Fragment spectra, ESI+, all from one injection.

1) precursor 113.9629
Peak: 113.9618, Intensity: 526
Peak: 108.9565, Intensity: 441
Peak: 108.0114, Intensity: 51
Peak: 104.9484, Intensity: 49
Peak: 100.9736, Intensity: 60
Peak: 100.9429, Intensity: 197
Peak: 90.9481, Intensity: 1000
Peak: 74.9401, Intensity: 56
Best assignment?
Likely iron adduct ion: FeC2H4NO+. A better scan would help confirm this. (p = 0.94). Eluted at 637 s.

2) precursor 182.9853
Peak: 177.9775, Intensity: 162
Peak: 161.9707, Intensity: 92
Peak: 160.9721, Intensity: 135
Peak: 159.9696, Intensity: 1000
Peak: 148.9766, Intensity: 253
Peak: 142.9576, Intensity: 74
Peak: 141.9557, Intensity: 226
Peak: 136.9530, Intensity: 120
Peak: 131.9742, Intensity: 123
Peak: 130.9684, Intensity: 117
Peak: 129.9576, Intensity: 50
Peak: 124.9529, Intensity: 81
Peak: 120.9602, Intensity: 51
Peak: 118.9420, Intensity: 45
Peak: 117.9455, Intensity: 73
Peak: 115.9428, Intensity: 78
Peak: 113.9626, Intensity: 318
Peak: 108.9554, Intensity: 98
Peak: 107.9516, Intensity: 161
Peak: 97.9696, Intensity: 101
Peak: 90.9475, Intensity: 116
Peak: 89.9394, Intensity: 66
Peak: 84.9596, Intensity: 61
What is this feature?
Likely inorganic or metal-containing ion. A better scan would help confirm this. (p = 0.78). Eluted at 644 s.

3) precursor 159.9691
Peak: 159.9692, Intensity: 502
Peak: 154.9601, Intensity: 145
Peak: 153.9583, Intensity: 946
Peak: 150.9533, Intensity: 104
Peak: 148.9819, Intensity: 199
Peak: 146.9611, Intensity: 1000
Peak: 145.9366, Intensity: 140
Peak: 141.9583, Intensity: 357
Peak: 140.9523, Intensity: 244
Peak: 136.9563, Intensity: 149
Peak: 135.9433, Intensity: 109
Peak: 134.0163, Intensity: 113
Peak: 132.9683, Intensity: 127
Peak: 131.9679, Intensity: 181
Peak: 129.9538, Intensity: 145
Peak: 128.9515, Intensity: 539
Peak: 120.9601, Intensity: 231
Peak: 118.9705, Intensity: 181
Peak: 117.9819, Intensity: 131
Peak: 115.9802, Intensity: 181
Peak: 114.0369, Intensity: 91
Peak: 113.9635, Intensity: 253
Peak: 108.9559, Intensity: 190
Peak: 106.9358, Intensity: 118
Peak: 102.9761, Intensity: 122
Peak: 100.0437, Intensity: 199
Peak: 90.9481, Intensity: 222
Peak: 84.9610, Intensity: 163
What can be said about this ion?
Likely inorganic or metal-containing ion. A better scan would help confirm this. (p = 0.78). Eluted at 646 s.

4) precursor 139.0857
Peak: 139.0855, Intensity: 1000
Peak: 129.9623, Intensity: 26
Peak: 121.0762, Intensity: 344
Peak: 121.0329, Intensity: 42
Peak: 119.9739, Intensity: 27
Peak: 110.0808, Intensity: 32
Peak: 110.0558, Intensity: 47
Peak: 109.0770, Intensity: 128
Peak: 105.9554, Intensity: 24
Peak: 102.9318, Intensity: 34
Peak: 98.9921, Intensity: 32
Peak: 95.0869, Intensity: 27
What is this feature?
Likely formula C7H10N2O ([M+H]+, ion C7H11N2O+). A better scan would help confirm this. (p = 0.86). Eluted at 655 s.
Fragment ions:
- 139.0855 = precursor
- 121.0762 = C7H9N2+
- 109.0770 = C6H9N2+
Ranked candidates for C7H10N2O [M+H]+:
- (5-cyclopropyl-1H-imidazol-2-yl)methanol, OCc1ncc(C2CC2)[nH]1: 0.14
- [2-(1H-imidazol-2-yl)cyclopropyl]methanol, OCC1CC1c1ncc[nH]1: 0.08
- 3-(2-methyl-1H-imidazol-5-yl)prop-2-en-1-ol, Cc1ncc(C=CCO)[nH]1: 0.06
- (5,6-dimethylpyrazin-2-yl)methanol, Cc1ncc(CO)nc1C: 0.04
- none of these: 0.68

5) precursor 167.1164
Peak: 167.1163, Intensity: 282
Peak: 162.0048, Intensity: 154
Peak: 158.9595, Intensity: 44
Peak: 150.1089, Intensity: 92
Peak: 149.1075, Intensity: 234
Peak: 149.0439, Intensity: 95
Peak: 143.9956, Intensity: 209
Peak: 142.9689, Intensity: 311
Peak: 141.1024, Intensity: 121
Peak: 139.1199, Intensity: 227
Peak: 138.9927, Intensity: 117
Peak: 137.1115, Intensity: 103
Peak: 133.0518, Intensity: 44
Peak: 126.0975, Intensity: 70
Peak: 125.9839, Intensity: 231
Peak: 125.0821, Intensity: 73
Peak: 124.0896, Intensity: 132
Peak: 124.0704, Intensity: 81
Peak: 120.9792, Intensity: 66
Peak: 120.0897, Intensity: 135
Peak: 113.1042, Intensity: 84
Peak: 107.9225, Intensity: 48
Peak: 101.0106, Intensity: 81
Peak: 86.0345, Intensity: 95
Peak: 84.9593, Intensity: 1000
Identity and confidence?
Ion formula probably C9H15N2O+. A better scan would help confirm this. Much of the strong signal is not assigned to this ion. Eluted at 656 s.

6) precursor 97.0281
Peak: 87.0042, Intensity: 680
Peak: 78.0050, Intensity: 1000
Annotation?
Ion formula probably C5H5O2+. Eluted at 661 s.

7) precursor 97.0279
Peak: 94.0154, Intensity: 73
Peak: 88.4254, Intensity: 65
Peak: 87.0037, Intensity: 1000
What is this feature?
Ion formula probably C5H5O2+. A better scan would help confirm this. Much of the strong signal is not assigned to this ion. Eluted at 666 s.

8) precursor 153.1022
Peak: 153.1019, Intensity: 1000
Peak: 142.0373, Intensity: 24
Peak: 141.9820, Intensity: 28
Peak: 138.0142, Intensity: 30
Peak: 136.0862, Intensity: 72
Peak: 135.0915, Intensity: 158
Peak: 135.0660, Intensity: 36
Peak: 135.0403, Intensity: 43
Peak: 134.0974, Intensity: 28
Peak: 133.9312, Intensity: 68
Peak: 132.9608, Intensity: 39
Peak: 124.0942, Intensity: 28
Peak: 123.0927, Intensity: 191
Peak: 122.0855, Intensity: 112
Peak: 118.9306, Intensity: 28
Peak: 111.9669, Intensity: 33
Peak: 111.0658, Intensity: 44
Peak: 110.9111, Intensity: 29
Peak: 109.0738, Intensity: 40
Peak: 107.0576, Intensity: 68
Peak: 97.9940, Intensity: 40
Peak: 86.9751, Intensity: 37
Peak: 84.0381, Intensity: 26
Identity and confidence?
Ion formula probably C8H13N2O+. Eluted at 667 s.

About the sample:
Organism listed for the study: Escherichia coli
Acquired on: maXis 4G
Preparation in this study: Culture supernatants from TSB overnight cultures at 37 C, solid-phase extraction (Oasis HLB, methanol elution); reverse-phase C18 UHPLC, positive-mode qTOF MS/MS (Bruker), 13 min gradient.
Extract: solid-phase extraction, methanol eluate
Material: culture supernatant
Medium: tryptic soy broth
Project: AMG Bloom Attack
Keywords: bacteria, cultures, bloom
